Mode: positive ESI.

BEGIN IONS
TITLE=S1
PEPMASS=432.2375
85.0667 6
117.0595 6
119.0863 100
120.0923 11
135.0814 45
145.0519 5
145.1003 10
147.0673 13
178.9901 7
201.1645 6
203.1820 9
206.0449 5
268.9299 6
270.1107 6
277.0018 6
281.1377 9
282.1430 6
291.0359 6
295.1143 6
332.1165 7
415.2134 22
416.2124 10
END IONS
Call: Mass differences fit NH3 to 415.2134. Best ion formula, uncertain: C24H34NO6+. This ion alone may not settle the call. Retention time: 7.2 min.

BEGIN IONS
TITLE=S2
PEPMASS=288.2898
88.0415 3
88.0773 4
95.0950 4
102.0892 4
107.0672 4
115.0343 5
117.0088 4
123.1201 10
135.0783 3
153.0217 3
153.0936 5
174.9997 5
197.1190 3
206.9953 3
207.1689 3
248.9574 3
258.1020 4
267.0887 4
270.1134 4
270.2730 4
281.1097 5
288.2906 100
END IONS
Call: Best ion formula, uncertain: C17H38NO2+. Retention time: 7.2 min.

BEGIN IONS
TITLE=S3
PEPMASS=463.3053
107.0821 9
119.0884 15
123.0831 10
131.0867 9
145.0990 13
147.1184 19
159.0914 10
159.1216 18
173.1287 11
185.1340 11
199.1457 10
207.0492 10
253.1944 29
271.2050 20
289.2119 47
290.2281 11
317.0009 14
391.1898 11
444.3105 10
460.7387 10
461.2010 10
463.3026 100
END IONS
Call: By mass alone: 131.0867 C10H11+, 107.0821 C3H11N2O2+. Formula: undetermined. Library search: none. Retention time: 7.3 min.

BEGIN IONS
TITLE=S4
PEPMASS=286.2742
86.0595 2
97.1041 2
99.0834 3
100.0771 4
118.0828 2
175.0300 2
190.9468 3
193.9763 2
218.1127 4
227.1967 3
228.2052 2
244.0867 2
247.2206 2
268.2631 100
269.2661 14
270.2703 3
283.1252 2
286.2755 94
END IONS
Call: Composition C17H36NO2+; not identified further. A better scan would help confirm this. Retention time: 7.4 min.

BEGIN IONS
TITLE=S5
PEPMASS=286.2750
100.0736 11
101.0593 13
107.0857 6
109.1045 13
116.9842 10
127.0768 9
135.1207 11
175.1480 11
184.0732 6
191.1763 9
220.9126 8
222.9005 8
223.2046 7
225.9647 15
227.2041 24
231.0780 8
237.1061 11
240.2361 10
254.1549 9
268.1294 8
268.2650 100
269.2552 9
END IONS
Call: Mass differences fit H2O to 268.2650. Candidate ion formulas, none certain: C17H36NO2+ (14% of fragment height). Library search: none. Retention time: 7.4 min.

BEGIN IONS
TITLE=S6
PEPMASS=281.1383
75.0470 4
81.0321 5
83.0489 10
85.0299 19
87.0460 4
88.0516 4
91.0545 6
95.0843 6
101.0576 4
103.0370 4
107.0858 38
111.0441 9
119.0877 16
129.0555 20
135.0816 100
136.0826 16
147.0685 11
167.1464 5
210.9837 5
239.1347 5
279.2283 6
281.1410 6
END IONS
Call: Mass differences fit C6H10O4 to 135.0816. Composition C15H21O5+; not identified further. A better scan would help confirm this. Retention time: 7.4 min.

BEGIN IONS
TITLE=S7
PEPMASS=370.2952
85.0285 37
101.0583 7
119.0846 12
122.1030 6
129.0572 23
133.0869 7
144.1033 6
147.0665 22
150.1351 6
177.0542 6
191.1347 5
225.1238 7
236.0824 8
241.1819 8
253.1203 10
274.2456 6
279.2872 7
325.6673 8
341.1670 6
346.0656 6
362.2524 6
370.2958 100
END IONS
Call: Best ion formula, uncertain: C21H40NO4+. Retention time: 7.5 min.

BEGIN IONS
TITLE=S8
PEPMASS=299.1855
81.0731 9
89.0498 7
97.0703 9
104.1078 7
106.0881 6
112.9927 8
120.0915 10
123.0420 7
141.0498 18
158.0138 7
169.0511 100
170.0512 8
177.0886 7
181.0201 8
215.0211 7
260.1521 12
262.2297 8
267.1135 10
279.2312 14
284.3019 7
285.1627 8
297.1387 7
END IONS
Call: Best ion formula, uncertain: C16H27O5+. Retention time: 7.6 min.
Ranked candidates for C16H26O5 [M+H]+: Artemether, COC1OC2OC3(C)CCC4C(C)CCC(C1C)C24OO3: 12% | something else: 88%

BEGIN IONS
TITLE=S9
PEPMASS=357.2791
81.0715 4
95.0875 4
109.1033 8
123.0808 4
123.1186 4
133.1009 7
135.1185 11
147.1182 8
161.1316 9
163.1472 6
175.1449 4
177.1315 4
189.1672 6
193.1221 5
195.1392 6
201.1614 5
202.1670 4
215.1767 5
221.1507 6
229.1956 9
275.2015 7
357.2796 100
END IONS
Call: Composition C24H37O2+; not identified further. Retention time: 7.6 min.

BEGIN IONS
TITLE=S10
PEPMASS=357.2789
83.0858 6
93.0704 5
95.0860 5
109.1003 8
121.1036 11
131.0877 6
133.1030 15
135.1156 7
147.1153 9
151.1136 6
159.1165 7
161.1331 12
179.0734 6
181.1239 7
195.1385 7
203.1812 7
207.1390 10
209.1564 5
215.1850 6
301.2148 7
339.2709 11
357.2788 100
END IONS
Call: Mass differences fit H2O to 339.2709. Composition C24H37O2+; not identified further. Retention time: 7.6 min.

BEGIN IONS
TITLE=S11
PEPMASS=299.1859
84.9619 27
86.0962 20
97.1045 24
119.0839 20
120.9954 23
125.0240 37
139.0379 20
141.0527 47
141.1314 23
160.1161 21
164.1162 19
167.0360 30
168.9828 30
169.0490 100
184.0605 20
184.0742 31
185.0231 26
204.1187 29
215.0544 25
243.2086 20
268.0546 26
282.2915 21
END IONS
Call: By mass alone: 125.0240 C6H5O3+, 86.0962 C5H12N+. Formula: undetermined. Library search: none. Retention time: 7.6 min.

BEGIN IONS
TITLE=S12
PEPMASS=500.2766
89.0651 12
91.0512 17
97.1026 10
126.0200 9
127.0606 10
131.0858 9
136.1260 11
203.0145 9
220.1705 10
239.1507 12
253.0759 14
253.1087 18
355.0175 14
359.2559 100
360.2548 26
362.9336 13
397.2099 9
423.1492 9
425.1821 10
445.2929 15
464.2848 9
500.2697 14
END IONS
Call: Best ion formula, uncertain: C25H43NO7P+. Retention time: 7.6 min.

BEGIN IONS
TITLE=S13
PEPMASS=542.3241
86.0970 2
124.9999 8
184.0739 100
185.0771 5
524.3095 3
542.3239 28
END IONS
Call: Composition C28H49NO7P+; not identified further. Retention time: 7.6 min.

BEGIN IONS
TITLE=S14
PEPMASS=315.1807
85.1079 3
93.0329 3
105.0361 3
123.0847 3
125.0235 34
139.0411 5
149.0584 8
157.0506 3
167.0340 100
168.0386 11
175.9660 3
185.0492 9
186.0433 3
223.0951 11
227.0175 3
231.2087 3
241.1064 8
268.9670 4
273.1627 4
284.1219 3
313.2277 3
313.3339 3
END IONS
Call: Candidate ion formulas, none certain: C16H27O6+ (32% of fragment height). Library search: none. Retention time: 7.7 min.

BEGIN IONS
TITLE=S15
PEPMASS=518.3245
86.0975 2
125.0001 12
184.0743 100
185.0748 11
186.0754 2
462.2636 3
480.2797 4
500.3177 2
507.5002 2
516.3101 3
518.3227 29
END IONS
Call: Probably LPC 18:3, C26H48NO7P, as [M+H]+. Retention time: 7.7 min.

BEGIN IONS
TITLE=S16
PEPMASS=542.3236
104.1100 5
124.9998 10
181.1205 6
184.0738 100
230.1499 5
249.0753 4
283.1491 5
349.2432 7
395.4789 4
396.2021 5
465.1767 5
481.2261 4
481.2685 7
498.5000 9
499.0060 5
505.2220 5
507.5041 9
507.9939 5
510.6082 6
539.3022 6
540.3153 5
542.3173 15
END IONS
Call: Probably LPC 20:5, C28H48NO7P, as [M+H]+. Retention time: 7.7 min.

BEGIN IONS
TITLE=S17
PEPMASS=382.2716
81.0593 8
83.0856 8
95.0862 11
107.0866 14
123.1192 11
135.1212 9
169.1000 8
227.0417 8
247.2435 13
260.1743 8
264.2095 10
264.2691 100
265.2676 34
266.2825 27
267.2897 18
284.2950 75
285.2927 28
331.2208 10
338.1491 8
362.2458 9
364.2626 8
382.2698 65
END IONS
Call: Mass differences fit H3PO4 to 284.2950. By mass alone: 107.0866 C8H11+, 95.0862 C7H11+, 83.0856 C6H11+. Formula: undetermined. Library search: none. Retention time: 7.7 min.

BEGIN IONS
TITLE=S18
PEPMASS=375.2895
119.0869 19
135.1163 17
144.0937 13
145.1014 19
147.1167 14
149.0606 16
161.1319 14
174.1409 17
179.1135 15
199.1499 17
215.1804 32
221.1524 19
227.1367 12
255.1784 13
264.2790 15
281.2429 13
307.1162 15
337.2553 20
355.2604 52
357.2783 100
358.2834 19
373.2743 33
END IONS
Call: Composition C24H39O3+; not identified further. Retention time: 7.7 min.

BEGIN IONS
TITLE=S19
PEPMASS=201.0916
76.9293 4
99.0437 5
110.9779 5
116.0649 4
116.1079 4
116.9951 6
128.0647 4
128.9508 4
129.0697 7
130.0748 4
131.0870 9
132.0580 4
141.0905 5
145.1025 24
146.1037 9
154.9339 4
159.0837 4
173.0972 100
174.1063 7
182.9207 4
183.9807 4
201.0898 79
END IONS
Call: Mass differences fit CO to 173.0972. By mass alone: 145.1025 C11H13+, 129.0697 C10H9+. Candidate ion formulas, none certain: C13H13O2+ (35% of fragment height). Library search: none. Retention time: 7.8 min.

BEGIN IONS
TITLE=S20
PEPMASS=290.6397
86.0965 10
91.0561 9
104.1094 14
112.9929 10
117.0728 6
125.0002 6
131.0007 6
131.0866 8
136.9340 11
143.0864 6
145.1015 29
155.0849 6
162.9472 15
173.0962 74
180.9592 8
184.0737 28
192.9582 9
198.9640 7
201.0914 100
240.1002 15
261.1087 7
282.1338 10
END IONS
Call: By mass alone: 86.0965 C5H12N+. Formula: undetermined. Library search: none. Retention time: 7.8 min.

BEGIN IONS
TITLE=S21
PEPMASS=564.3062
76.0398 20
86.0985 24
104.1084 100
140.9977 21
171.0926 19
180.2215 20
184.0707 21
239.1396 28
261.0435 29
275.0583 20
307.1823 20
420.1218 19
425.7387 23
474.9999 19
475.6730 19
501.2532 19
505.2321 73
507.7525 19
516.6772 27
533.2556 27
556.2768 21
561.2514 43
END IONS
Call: By mass alone: 171.0926 C11H11N2+, 76.0398 C2H6NO2+. Formula: undetermined. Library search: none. Retention time: 7.8 min.

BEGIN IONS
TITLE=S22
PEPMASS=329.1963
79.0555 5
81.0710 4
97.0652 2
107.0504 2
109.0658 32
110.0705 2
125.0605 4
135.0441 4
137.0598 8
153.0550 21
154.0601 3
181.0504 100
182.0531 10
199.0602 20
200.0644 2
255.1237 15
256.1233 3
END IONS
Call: C17H29O6+; most likely C17H28O6 as [M+H]+. No structure assigned. Retention time: 7.8 min.
Ranked candidates for C17H28O6 [M+H]+: 2,3-bis(butoxycarbonyl)cyclohexane-1-carboxylic acid, CCCCOC(=O)C1CCCC(C(=O)O)C1C(=O)OCCCC: 15% | 3,5-bis(butoxycarbonyl)cyclohexane-1-carboxylic acid, CCCCOC(=O)C1CC(C(=O)O)CC(C(=O)OCCCC)C1: 8% | 3,4-bis(butoxycarbonyl)cyclohexane-1-carboxylic acid, CCCCOC(=O)C1CCC(C(=O)O)CC1C(=O)OCCCC: 6% | CC(C)COC(=O)C1CCCC(C(=O)O)C1C(=O)OCC(C)C: 6% | 2,6-bis(butoxycarbonyl)cyclohexane-1-carboxylic acid, CCCCOC(=O)C1CCCC(C(=O)OCCCC)C1C(=O)O: 4% | something else: 61%

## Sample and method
Species: Mus musculus
Instrument: maXis 4G
Preparation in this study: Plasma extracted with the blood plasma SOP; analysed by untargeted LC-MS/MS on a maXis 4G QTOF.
Group: specific-pathogen-free mouse
Project: Nobel twin study blood plasma
